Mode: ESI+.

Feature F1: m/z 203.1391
84.0813 ; intensité 888 (C5H10N+ (C4H9NO3 lost))
86.0970 ; intensité 34
102.0917 ; intensité 239 (C5H12NO+ (C4H7NO2 lost))
114.0916 ; intensité 41 (C6H12NO+ (C3H7NO2 lost))
114.9563 ; intensité 38
117.9800 ; intensité 59
161.0924 ; intensité 38
161.1283 ; intensité 999 (C7H17N2O2+ (C2H2O lost))
161.9695 ; intensité 55
203.1389 ; intensité 148 (C9H19N2O3+ precursor)
Best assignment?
Ion C9H19N2O3+, likely [M+H]+ of C9H18N2O3; structure open. Class: Carboxylic acids and derivatives. Confidence 0.90. Observed at 147 s.
Candidates for C9H18N2O3 [M+H]+, with the chance of each: CC(=O)NCCCCCN(O)C(C)=O (in silico) 21%; not listed 79%

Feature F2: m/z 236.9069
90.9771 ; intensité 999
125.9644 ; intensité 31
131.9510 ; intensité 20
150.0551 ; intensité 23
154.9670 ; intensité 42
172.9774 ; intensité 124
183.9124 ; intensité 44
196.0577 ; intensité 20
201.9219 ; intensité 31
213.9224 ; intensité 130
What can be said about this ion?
Reads as inorganic or metal-containing ion. Confidence 0.80. Observed at 105 s.

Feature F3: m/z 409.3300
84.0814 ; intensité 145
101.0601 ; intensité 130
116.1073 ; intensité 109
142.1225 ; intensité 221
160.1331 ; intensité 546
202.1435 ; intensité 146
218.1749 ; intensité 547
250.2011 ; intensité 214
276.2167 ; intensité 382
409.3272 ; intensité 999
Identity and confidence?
By mass alone: 160.1331 C8H18NO2+, 142.1225 C8H16NO+, 116.1073 C6H14NO+, 101.0601 C5H9O2+. Observed at 120 s.

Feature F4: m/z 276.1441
87.0445 ; intensité 999 (C4H7O2+ (C8H15NO4 lost))
90.9770 ; intensité 22
130.0863 ; intensité 41 (C6H12NO2+ (C6H10O4 lost))
208.8827 ; intensité 38
211.9266 ; intensité 20
216.1228 ; intensité 211 (C10H18NO4+ (C2H4O2 lost))
226.8932 ; intensité 33
252.8701 ; intensité 27
253.0927 ; intensité 17
276.1439 ; intensité 216 (C12H22NO6+ precursor)
Best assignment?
Likely 2-[bis(2-acetyloxyethyl)amino]ethyl acetate, CC(=O)OCCN(CCOC(C)=O)CCOC(C)=O (C12H21NO6, [M+H]+). Class: Carboxylic acids and derivatives. Confidence 0.75. Observed at 130 s.
Candidates for C12H21NO6 [M+H]+, with the chance of each: 2-[bis(2-acetyloxyethyl)amino]ethyl acetate, CC(=O)OCCN(CCOC(C)=O)CCOC(C)=O 75%; not listed 25%

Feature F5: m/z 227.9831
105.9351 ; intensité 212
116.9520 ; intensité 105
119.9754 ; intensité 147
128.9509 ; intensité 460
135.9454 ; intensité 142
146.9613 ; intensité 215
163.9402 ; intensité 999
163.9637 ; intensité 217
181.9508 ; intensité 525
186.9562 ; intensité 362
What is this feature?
Reads as inorganic or metal-containing ion. Confidence 0.80. Observed at 148 s.

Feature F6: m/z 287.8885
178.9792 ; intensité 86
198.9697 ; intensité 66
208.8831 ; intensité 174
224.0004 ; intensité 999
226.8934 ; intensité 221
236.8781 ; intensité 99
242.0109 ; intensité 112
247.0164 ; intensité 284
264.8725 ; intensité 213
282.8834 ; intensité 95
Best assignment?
Reads as inorganic or metal-containing ion. A better scan would help confirm this. Confidence 0.78. Observed at 161 s.

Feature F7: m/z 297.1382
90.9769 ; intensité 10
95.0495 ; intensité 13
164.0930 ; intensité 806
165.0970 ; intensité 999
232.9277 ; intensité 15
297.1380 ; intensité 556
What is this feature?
Precursor loses C5H8O4 to 165.0970. Observed at 124 s.

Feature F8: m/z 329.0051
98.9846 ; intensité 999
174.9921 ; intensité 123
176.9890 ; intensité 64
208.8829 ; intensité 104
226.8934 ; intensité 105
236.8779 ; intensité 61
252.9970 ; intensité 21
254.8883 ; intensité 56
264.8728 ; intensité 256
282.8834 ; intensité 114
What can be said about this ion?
Reads as inorganic or metal-containing ion. Confidence 0.80. Observed at 164 s.

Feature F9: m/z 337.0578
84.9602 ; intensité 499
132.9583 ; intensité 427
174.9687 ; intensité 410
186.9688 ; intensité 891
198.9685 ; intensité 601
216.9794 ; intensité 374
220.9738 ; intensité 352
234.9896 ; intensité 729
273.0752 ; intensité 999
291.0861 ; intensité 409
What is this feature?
Unassigned. Observed at 138 s.

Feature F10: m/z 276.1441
87.0446 ; intensité 999 (C4H7O2+ (C8H15NO4 lost))
130.0862 ; intensité 33
190.1074 ; intensité 13
208.8826 ; intensité 18
216.1230 ; intensité 218 (C10H18NO4+ (C2H4O2 lost))
226.8936 ; intensité 22
252.8708 ; intensité 17
276.1440 ; intensité 218 (C12H22NO6+ precursor)
What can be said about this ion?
Likely 2-[bis(2-acetyloxyethyl)amino]ethyl acetate, CC(=O)OCCN(CCOC(C)=O)CCOC(C)=O (C12H21NO6, [M+H]+). Class: Carboxylic acids and derivatives. Confidence 0.76. Observed at 96 s.
Candidates for C12H21NO6 [M+H]+, with the chance of each: 2-[bis(2-acetyloxyethyl)amino]ethyl acetate, CC(=O)OCCN(CCOC(C)=O)CCOC(C)=O 76%; not listed 24%

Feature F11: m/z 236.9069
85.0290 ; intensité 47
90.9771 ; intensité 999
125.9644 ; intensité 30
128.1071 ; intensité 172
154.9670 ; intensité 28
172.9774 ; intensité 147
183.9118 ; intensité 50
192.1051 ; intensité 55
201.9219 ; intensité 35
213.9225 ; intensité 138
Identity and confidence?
Reads as inorganic or metal-containing ion. Confidence 0.80. Observed at 131 s.

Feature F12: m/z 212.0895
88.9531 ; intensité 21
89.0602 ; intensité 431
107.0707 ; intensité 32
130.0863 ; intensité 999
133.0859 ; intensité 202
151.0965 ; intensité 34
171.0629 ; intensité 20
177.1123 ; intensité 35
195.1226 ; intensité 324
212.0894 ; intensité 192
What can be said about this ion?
By mass alone: 133.0859 C6H13O3+, 130.0863 C6H12NO2+, 89.0602 C4H9O2+. Observed at 87 s.

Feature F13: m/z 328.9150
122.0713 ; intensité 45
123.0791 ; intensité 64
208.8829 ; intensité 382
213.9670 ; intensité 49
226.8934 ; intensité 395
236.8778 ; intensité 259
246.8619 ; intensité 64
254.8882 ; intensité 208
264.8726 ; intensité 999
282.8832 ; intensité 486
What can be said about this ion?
Reads as inorganic or metal-containing ion. Confidence 0.80. Observed at 120 s.

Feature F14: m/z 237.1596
148.0993 ; intensité 41
149.1072 ; intensité 13
162.1149 ; intensité 16
177.1384 ; intensité 999 (C11H17N2+ (C2H4O2 lost))
178.1223 ; intensité 36
195.1490 ; intensité 113 (C11H19N2O+ (C2H2O lost))
237.1594 ; intensité 161 (C13H21N2O2+ precursor)
Annotation?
Ion C13H21N2O2+, likely [M+H]+ of C13H20N2O2; structure open. Confidence 0.85. Observed at 152 s.

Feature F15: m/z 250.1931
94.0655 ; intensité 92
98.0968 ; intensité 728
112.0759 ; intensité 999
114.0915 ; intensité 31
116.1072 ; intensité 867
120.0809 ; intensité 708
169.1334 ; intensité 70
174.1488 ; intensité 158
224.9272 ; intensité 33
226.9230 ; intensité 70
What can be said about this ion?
By mass alone: 169.1334 C9H17N2O+, 120.0809 C8H10N+, 116.1072 C6H14NO+, 112.0759 C6H10NO+, 98.0968 C6H12N+, 94.0655 C6H8N+. Observed at 90 s.

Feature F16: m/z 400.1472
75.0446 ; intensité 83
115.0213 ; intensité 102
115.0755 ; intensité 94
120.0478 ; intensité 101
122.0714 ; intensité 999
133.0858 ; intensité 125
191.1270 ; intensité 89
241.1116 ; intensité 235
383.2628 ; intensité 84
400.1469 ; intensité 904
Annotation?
By mass alone: 133.0858 C6H13O3+, 122.0714 C6H8N3+, 115.0755 C6H11O2+, 75.0446 C3H7O2+. Observed at 100 s.

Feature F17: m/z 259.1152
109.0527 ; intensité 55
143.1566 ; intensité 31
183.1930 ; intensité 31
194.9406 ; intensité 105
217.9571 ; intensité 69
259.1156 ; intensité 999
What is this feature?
Composition C10H20NaO6+; not identified further. This ion alone may not settle the call. Observed at 131 s.

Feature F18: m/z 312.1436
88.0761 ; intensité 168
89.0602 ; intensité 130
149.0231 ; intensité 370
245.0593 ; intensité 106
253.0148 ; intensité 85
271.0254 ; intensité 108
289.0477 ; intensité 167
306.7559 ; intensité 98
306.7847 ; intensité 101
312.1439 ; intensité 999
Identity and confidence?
Tentative composition C15H22NO6+. A better scan would help confirm this. Observed at 155 s.

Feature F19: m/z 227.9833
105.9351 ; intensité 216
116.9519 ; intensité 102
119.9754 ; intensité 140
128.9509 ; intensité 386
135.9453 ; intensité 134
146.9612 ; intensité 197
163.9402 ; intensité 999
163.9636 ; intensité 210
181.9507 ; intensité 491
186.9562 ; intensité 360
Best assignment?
Reads as inorganic or metal-containing ion. Confidence 0.80. Observed at 87 s.

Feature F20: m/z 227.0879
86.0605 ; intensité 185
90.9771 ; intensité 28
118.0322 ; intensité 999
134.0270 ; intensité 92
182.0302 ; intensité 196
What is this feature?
Formula candidates: C7H19N2O2S2+ (93% of fragment height). If right, neutral C7H18N2O2S2, [M+H]+. If C7H19N2O2S2+: peaks explained: 182.0302 C5H12NO2S2+, 134.0270 C4H8NO2S+, 118.0322 C4H8NOS+, 86.0605 C4H8NO+. Precursor loses C2H7N to 182.0302. Observed at 78 s.

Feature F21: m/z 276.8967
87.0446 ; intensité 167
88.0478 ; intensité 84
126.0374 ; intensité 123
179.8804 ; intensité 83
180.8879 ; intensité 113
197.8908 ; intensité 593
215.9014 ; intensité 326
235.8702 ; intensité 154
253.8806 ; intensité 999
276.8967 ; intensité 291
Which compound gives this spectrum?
Reads as inorganic or metal-containing ion. Confidence 0.80. Observed at 153 s.

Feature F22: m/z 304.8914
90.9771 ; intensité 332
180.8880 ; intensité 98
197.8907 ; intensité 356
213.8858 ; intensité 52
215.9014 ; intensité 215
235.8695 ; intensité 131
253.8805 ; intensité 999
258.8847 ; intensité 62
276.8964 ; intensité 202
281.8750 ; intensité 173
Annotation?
Reads as inorganic or metal-containing ion. Confidence 0.80. Observed at 123 s.

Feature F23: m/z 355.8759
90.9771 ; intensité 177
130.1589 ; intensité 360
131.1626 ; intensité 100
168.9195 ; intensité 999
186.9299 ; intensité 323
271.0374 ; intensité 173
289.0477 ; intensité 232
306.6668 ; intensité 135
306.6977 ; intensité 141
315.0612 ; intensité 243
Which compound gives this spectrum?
Reads as inorganic or metal-containing ion. A better scan would help confirm this. Confidence 0.78. Observed at 111 s.

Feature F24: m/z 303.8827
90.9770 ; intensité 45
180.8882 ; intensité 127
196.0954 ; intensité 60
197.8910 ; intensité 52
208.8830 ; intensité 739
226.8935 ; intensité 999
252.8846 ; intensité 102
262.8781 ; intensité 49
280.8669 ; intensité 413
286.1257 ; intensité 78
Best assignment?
Reads as inorganic or metal-containing ion. Confidence 0.80. Observed at 157 s.

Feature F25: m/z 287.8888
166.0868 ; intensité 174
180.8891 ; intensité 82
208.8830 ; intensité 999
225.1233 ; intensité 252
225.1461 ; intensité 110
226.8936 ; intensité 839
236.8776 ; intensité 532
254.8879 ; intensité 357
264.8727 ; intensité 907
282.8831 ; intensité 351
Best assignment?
Reads as inorganic or metal-containing ion. Confidence 0.80. Observed at 86 s.

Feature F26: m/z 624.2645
89.0600 ; intensité 309 (C4H9O2+)
97.9091 ; intensité 57
149.0233 ; intensité 999 (C8H5O3+)
193.0496 ; intensité 180 (C10H9O4+)
237.0759 ; intensité 125 (C12H13O5+)
281.1030 ; intensité 154
306.6975 ; intensité 64
306.7259 ; intensité 101
306.7543 ; intensité 108
473.1440 ; intensité 336
What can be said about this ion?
Ion C30H42NO13+, likely [M+NH4]+ of C30H38O13; structure open. Confidence 0.84. Observed at 161 s.

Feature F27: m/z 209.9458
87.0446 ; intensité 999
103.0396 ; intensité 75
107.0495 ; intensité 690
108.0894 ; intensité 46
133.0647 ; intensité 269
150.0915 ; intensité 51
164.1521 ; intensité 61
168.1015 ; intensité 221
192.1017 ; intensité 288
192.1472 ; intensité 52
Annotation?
Unassigned. Observed at 138 s.

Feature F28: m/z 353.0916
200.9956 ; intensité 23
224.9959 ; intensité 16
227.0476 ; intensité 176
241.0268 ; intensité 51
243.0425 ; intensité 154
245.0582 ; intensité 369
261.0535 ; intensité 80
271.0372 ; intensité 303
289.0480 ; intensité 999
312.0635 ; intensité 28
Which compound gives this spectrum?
Probably not a sample metabolite as such: iron adduct ion, FeC15H23NO5+. Confidence 0.61. Observed at 143 s.

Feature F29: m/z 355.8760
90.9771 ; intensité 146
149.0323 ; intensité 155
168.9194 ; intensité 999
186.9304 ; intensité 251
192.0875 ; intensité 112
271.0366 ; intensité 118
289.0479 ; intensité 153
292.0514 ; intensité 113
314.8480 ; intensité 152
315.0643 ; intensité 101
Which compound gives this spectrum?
Reads as inorganic or metal-containing ion. A better scan would help confirm this. Confidence 0.78. Observed at 144 s.

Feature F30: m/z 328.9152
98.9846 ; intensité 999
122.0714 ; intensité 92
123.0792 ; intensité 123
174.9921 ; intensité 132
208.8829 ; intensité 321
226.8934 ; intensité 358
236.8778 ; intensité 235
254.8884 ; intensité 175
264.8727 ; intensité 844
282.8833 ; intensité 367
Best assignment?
Reads as inorganic or metal-containing ion. Confidence 0.80. Observed at 160 s.

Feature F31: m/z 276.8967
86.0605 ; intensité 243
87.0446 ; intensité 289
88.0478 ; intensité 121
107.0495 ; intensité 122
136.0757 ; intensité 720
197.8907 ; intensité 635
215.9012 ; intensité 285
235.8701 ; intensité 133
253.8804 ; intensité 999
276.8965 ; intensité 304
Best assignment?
Reads as inorganic or metal-containing ion. Confidence 0.80. Observed at 119 s.

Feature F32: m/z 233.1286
160.0392 ; intensité 393 (C9H6NO2+ (C4H11N lost))
188.0705 ; intensité 999 (C11H10NO2+ (C2H7N lost))
233.1284 ; intensité 768 (C13H17N2O2+ precursor)
What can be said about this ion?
Likely 2-[3-(dimethylamino)propyl]isoindole-1,3-dione, CN(C)CCCN1C(=O)c2ccccc2C1=O (C13H16N2O2, [M+H]+). Class: Isoindoles and derivatives. Confidence 0.71. Observed at 146 s.
Candidates for C13H16N2O2 [M+H]+, with the chance of each: 2-[3-(dimethylamino)propyl]isoindole-1,3-dione, CN(C)CCCN1C(=O)c2ccccc2C1=O 71%; 2-[3-(ethylamino)propyl]isoindole-1,3-dione, CCNCCCN1C(=O)c2ccccc2C1=O 3%; not listed 26%

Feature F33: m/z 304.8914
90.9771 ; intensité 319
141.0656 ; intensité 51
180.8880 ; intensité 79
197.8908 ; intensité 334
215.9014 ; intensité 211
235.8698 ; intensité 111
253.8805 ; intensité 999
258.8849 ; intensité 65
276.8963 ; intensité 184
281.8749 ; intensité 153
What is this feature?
Reads as inorganic or metal-containing ion. Confidence 0.80. Observed at 150 s.

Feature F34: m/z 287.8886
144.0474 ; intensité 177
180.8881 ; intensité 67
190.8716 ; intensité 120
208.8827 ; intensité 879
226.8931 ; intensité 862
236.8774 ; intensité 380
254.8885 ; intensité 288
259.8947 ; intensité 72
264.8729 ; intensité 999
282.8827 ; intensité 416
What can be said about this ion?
Reads as inorganic or metal-containing ion. Confidence 0.80. Observed at 128 s.

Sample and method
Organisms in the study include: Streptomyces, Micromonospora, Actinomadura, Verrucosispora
Instrument: Q Exactive
Run details: material: bacterial culture crude extract; method: Q Exactive, C18, positive mode; time: 7 days; strain: PTE-001; medium: medium A1; extract: ethyl acetate
Project: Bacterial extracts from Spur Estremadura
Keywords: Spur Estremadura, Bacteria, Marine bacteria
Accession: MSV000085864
